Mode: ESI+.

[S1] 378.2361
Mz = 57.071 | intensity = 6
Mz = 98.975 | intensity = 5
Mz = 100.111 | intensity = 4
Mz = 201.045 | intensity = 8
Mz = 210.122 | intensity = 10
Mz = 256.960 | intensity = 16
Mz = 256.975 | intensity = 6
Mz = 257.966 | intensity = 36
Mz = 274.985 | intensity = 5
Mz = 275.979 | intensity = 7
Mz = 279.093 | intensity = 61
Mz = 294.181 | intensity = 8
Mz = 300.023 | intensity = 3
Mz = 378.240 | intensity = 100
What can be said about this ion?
Low-mass fragments fit 100.111 C6H14N+, 57.071 C4H9+. Retention 0.9 min.

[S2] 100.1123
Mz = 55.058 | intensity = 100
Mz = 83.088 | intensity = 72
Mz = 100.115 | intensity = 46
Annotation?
Composition C6H14N+; not identified further. Retention 2.0 min.

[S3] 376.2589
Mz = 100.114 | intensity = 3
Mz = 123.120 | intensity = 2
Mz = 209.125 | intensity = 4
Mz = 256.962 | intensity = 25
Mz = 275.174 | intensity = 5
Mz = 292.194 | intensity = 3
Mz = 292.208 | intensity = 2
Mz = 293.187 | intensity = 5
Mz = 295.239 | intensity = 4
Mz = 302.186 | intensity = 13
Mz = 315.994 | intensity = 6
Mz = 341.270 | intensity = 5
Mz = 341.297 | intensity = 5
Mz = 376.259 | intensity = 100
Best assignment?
Tentative composition C21H34N3O3+. This spectrum alone may not be enough to confirm it. Retention 1.0 min.

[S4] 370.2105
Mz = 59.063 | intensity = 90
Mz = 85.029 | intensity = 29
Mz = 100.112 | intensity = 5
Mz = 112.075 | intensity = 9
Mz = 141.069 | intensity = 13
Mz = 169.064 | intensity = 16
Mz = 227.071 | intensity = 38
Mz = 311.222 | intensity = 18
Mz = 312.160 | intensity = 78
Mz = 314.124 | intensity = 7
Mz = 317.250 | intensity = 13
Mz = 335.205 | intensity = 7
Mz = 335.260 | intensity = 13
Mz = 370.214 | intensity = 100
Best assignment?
Low-mass fragments fit 141.069 C11H9+, 100.112 C6H14N+, 85.029 C4H5O2+. Retention 0.8 min.

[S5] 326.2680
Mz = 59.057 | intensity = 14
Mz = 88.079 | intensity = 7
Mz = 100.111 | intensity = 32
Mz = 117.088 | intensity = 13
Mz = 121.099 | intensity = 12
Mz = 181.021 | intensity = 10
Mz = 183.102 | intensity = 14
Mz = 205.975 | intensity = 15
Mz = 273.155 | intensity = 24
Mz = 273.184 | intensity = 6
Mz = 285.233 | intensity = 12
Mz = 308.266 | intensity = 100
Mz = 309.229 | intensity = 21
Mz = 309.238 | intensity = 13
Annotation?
Tentative composition C19H36NO3+. Retention 2.4 min.

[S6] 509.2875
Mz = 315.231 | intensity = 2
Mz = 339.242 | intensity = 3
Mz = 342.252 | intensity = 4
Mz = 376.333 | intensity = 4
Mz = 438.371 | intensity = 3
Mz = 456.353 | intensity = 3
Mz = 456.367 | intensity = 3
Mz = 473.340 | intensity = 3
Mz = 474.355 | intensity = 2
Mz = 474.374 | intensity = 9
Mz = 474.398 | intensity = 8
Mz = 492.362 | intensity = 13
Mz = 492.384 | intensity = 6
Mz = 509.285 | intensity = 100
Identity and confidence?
Tentative composition C26H46KO7+. This ion alone may not settle the call. Retention 1.2 min.

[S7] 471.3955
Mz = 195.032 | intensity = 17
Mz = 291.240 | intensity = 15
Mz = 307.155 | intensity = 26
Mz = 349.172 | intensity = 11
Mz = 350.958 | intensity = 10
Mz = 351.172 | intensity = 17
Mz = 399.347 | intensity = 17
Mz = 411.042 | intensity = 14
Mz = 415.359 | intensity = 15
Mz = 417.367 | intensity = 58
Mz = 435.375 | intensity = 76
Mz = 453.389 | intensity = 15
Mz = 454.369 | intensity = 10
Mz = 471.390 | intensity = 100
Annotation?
Tentative composition C28H53O5+. The selected precursor is its M+2 isotope peak. Retention 1.6 min.

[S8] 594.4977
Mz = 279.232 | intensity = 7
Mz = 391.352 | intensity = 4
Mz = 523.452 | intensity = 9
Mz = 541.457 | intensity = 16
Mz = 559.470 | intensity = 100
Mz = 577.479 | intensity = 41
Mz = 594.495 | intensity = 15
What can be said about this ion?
Tentative composition C36H66NO5+. The selected precursor is its M+2 isotope peak. Retention 2.8 min.

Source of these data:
Organism: Homo sapiens
Method: positive mode QTOF
Material: fasted plasma
Clinical group: healthy control
Data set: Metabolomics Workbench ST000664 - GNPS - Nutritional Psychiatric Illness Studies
